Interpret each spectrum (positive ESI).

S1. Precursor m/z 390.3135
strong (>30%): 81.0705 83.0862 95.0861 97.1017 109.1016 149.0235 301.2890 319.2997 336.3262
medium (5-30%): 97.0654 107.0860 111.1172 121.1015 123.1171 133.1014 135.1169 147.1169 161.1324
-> Low-mass fragments fit 149.0235 C8H5O3+, 147.1169 C11H15+, 135.1169 C10H15+, 133.1014 C10H13+, 123.1171 C9H15+, 121.1015 C9H13+, 111.1172 C8H15+, 109.1016 C8H13+, 107.0860 C8H11+, 97.1017 C7H13+, 97.0654 C6H9O+, 95.0861 C7H11+, 83.0862 C6H11+, 81.0705 C6H9+. tR 668 s.

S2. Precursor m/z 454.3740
strong (>30%): 89.0603 [C4H9O2+] 133.0861 [C6H13O3+] 372.1663
medium (5-30%): 81.0704 [C6H9+] 85.1019 [C6H13+] 87.0447 [C4H7O2+] 95.0861 [C7H11+] 97.0651 [C6H9O+] 97.1017 [C7H13+] 99.0446 [C5H7O2+] 123.0806 [C8H11O+] 177.1125 [C8H17O4+] 243.2326 [C15H31O2+] 283.1748 371.1631 437.3478 [C23H49O7+ (loss of NH3)]
weak (<5%): 83.0860 [C6H11+] 109.1014 [C8H13+]
-> Tentatively CCCCCCCCCCCOCCOCCOCCOCCOCCOCCO or a related isomer (C23H48O7, [M+NH4]+). tR 639 s.
Possible structures for C23H48O7 [M+NH4]+ (probability): CCCCCCCCCCCOCCOCCOCCOCCOCCOCCO: 60%; other: 40%

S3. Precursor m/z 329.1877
strong (>30%): 129.0185 203.0469 [C8H12O4P+ (loss of C9H18)]
medium (5-30%): 85.1018 [C6H13+] 139.0027 157.0133 185.0810 187.1119 329.1873 [C17H30O4P+ (precursor)]
weak (<5%): 111.0080
-> Tentative composition C17H30O4P+. tR 647 s.
Possible structures for C17H29O4P [M+H]+ (probability): CCCCCCCCCc1ccc(OP(=O)(OC)OC)cc1 (in silico): 15%; other: 85%

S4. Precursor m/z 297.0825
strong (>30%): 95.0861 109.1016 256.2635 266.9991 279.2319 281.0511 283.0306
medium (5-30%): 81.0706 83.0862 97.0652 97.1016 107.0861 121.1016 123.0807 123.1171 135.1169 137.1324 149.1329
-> Low-mass fragments fit 97.0652 C6H9O+, 95.0861 C7H11+, 83.0862 C6H11+, 81.0706 C6H9+. tR 656 s.

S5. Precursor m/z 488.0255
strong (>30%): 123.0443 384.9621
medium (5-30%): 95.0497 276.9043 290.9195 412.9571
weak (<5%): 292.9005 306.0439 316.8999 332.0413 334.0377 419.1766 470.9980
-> Low-mass fragments fit 123.0443 C7H7O2+, 95.0497 C6H7O+. tR 638 s.

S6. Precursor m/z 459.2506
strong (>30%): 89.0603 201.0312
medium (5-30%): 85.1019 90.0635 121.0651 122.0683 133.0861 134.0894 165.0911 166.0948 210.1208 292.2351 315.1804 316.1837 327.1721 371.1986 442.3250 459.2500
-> Low-mass fragments fit 133.0861 C6H13O3+, 121.0651 C8H9O+, 89.0603 C4H9O2+, 85.1019 C6H13+. tR 644 s.

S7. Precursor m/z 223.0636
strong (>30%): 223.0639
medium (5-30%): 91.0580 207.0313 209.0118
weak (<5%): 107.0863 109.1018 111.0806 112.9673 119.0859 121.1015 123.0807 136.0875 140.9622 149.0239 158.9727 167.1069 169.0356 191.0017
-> Low-mass fragments fit 136.0875 C7H10N3+, 119.0859 C9H11+, 111.0806 C7H11O+, 107.0863 C8H11+. tR 653 s.

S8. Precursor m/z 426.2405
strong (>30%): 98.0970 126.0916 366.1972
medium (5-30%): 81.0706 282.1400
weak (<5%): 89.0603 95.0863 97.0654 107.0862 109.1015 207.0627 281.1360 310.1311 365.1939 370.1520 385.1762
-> Formula candidates: C22H37NO5P+ 0.65. If right, neutral C22H36NO5P, [M+H]+. Under C22H37NO5P+: fragment formulas: 126.0916 C7H12NO+, 98.0970 C6H12N+, 81.0706 C6H9+. tR 647 s.

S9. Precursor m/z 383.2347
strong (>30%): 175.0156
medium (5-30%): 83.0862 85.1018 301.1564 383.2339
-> Low-mass fragments fit 85.1018 C6H13+, 83.0862 C6H11+. tR 664 s.

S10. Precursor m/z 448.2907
strong (>30%): 129.0186 [C5H5O4+] 149.0236 [C8H5O3+] 157.0133 [C6H5O5+] 185.0810 [C9H13O4+] 217.0347 [C8H9O7+] 259.1540 [C13H23O5+ (loss of C9H19NO3)] 285.2426 [C17H33O3+ (loss of C5H9NO5)]
medium (5-30%): 81.0706 [C6H9+] 89.0603 [C4H9O2+] 95.0862 [C7H11+] 97.0653 [C6H9O+] 111.0445 [C6H7O2+] 113.0602 [C6H9O2+] 126.0916 [C7H12NO+] 139.0030 213.0760 [C10H13O5+] 273.0966 413.2893
-> Tentative composition C22H42NO8+. tR 649 s.

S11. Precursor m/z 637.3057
strong (>30%): 337.0239 [C11H15O8P2+] 525.1808 [C25H35O8P2+ (loss of C8H16)] 581.2435 [C29H43O8P2+ (loss of C4H8)] 637.3055 [C33H51O8P2+ (precursor)]
medium (5-30%): 83.0498 [C5H7O+] 147.1170 [C11H15+] 239.0469 [C11H12O4P+] 393.0865 469.1185 [C21H27O8P2+ (loss of C12H24)]
weak (<5%): 89.0604 91.0547 159.0811 175.0160 227.0474 413.0564
-> [M+H]+ of C33H50O8P2; best candidate, uncertain: CC(C)(C)c1ccc(OP2(=O)OCC3(CO2)COP(=O)(Oc2ccc(C(C)(C)C)cc2C(C)(C)C)OC3)c(C(C)(C)C)c1. Class: Organic phosphoric acids and derivatives. tR 663 s.
Possible structures for C33H50O8P2 [M+H]+ (probability): CC(C)(C)c1ccc(OP2(=O)OCC3(CO2)COP(=O)(Oc2ccc(C(C)(C)C)cc2C(C)(C)C)OC3)c(C(C)(C)C)c1: 65%; other: 35%

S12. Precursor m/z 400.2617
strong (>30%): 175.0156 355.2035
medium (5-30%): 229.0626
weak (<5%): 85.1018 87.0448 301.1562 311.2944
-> Formula candidates: C21H39NO4P+ 0.59. If right, neutral C21H38NO4P, [M+H]+. Under C21H39NO4P+: assigned ions: 355.2035 C19H32O4P+, 229.0626 C10H14O4P+, 175.0156 C6H8O4P+. tR 647 s.

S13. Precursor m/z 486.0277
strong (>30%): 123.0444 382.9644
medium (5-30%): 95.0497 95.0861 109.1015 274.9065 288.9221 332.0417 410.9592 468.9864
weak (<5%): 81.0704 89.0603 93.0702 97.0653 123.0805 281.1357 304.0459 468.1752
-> Low-mass fragments fit 123.0444 C7H7O2+, 109.1015 C8H13+, 95.0861 C7H11+, 95.0497 C6H7O+. tR 638 s.

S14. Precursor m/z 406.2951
strong (>30%): 101.0602 [C5H9O2+] 186.1127 [C9H16NO3+] 346.2743 [C22H36NO2+ (loss of C2H4O2)]
medium (5-30%): 98.0970 [C6H12N+] 109.1016 [C8H13+] 110.1049 126.0916 [C7H12NO+] 127.1120 [C8H15O+] 128.1153 149.0235 [C8H5O3+] 150.0270 318.2792
weak (<5%): 85.1018 86.0606 [C4H8NO+] 144.1020 192.1385 220.1338 261.2217
-> Ion C24H40NO4+, likely [M+H]+ of C24H39NO4; structure open. tR 661 s.

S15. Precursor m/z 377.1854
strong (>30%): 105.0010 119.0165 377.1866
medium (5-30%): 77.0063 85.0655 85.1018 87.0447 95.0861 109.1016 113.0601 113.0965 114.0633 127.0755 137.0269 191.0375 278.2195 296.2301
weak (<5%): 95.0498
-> Composition C19H31NaO4P+; not identified further. Another ion of the same compound would help confirm this. Some main peaks are unassigned, so the spectrum may be mixed. tR 648 s.

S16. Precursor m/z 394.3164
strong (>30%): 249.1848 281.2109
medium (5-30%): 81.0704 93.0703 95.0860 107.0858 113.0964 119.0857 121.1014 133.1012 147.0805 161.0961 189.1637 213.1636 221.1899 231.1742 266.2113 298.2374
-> Composition C20H44NO6+; not identified further. A better scan would help confirm this. tR 645 s.

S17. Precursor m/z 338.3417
strong (>30%): 83.0862 [C6H11+] 97.1017 [C7H13+] 338.3419 [C22H44NO+ (precursor)]
medium (5-30%): 81.0705 [C6H9+] 85.1018 [C6H13+] 95.0860 [C7H11+] 100.0763 [C5H10NO+] 107.0860 [C8H11+] 109.1016 [C8H13+] 111.0808 [C7H11O+] 111.1173 [C8H15+] 114.0918 [C6H12NO+] 121.1016 [C9H13+] 123.1171 [C9H15+] 135.1170 [C10H15+] 149.1328 [C11H17+ (loss of C11H27NO)] 303.3047 [C22H39+ (loss of H2O + NH3)] 321.3157 [C22H41O+ (loss of NH3)]
-> Ion C22H44NO+, likely [M+H]+ of C22H43NO; structure open. tR 646 s.

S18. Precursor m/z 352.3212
strong (>30%): 81.0705 [C6H9+] 95.0861 [C7H11+] 109.1016 [C8H13+] 335.2945
medium (5-30%): 83.0862 [C6H11+] 93.0704 [C7H9+] 97.0653 [C6H9O+] 97.1017 [C7H13+] 107.0860 [C8H11+] 121.1015 [C9H13+] 123.1171 [C9H15+] 135.1170 [C10H15+] 137.1326 [C10H17+] 149.1327 [C11H17+] 173.1327 [C13H17+ (loss of C9H25NO2)] 307.2998 [C21H39O+ (loss of CH3NO)] 317.2837 352.3214 [C22H42NO2+ (precursor)]
-> Composition C22H42NO2+; not identified further. tR 665 s.

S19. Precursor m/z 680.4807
strong (>30%): 383.1410 [C22H24O4P+] 439.2035 [C26H32O4P+] 495.2660 551.3292 [C34H48O4P+ (loss of C8H19N)] 607.3915 [C38H56O4P+ (loss of C4H11N)] 663.4539
medium (5-30%): 75.0447 109.1016 [C8H13+] 125.0963 [C8H13O+] 227.1280 273.1850 327.0784 [C18H16O4P+] 347.2215 365.2332 517.3164 535.3271 552.3516 567.3530
-> Tentative composition C42H67NO4P+. tR 644 s.

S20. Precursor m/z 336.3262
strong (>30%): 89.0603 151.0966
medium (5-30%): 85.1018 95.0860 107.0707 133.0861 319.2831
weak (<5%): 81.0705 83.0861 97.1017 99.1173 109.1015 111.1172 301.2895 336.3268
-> Tentative composition C22H42NO+. A better scan would help confirm this. Some main peaks are unassigned, so the spectrum may be mixed. tR 654 s.

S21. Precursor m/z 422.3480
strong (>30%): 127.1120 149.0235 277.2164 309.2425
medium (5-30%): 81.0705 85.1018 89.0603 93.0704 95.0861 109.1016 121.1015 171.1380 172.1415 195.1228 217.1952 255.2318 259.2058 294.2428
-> Composition C22H48NO6+; not identified further. A better scan would help confirm this. tR 667 s.

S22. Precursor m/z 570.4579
strong (>30%): 89.0603 [C4H9O2+] 133.0862 [C6H13O3+]
medium (5-30%): 85.1018 [C6H13+] 87.0447 [C4H7O2+] 117.0913 [C6H13O2+] 177.1123 [C8H17O4+] 271.2633 [C17H35O2+] 371.2275 553.4320 [C29H61O9+ (loss of NH3)]
weak (<5%): 83.0862 97.1017 [C7H13+] 99.1173 111.1173 221.1383 227.2368 283.1749 315.2895 570.4565 [C29H64NO9+ (precursor)]
-> Ion C29H64NO9+, likely [M+NH4]+ of C29H60O9; structure open. Class: Organooxygen compounds. tR 665 s.
Possible structures for C29H60O9 [M+NH4]+ (probability): CCCCCCCCCCCCCOCCOCCOCCOCCOCCOCCOCCOCCO: 24%; CCCCCCCCCCCCOCCOCCOCCOCCOCCOCCOCCOCCOC: 4%; CC(C)CCCCCCCCCCOCCOCCOCCOCCOCCOCCOCCOCCO: 3%; other: 69%

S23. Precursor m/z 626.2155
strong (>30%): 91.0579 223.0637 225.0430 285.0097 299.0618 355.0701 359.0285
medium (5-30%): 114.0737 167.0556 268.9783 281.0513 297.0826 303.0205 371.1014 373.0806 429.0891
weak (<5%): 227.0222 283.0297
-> Reads as siloxane background ion. tR 661 s.

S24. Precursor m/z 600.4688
strong (>30%): 89.0603 [C4H9O2+] 133.0861 [C6H13O3+]
medium (5-30%): 85.1018 [C6H13+] 87.0447 [C4H7O2+] 117.0914 [C6H13O2+] 177.1123 [C8H17O4+] 257.2477 [C16H33O2+] 583.4422 [C30H63O10+ (loss of NH3)]
weak (<5%): 83.0862 97.1017 [C7H13+] 99.1174 111.1173 131.0705 213.2213 221.1386 301.2737 415.2536 600.4703 [C30H66NO10+ (precursor)]
-> Tentatively CCCCCCCCCCOCC(C)OCC(C)OCCOCCOCCOCCOCCOCCOCCO or a related isomer (C30H62O10, [M+NH4]+). tR 650 s.
Possible structures for C30H62O10 [M+NH4]+ (probability): CCCCCCCCCCOCC(C)OCC(C)OCCOCCOCCOCCOCCOCCOCCO: 51%; Polidocanol, CCCCCCCCCCCCOCCOCCOCCOCCOCCOCCOCCOCCOCCO: 3%; other: 46%

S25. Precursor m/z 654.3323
strong (>30%): 337.0238 525.1805 [C25H35O8P2+ (loss of C8H19N)] 581.2431 [C29H43O8P2+ (loss of C4H11N)] 637.3058 [C33H51O8P2+ (loss of NH3)]
medium (5-30%): 83.0489 [C5H7O+] 147.1169 [C11H15+] 239.0468 [C11H12O4P+] 393.0865 469.1177
weak (<5%): 413.0537
-> [M+NH4]+ of C33H50O8P2; best candidate, uncertain: CC(C)(C)c1ccc(OP2(=O)OCC3(CO2)COP(=O)(Oc2ccc(C(C)(C)C)cc2C(C)(C)C)OC3)c(C(C)(C)C)c1. tR 663 s.
Possible structures for C33H50O8P2 [M+NH4]+ (probability): CC(C)(C)c1ccc(OP2(=O)OCC3(CO2)COP(=O)(Oc2ccc(C(C)(C)C)cc2C(C)(C)C)OC3)c(C(C)(C)C)c1: 66%; other: 34%

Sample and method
Acquired on: Q Exactive
Run type: blank
Study: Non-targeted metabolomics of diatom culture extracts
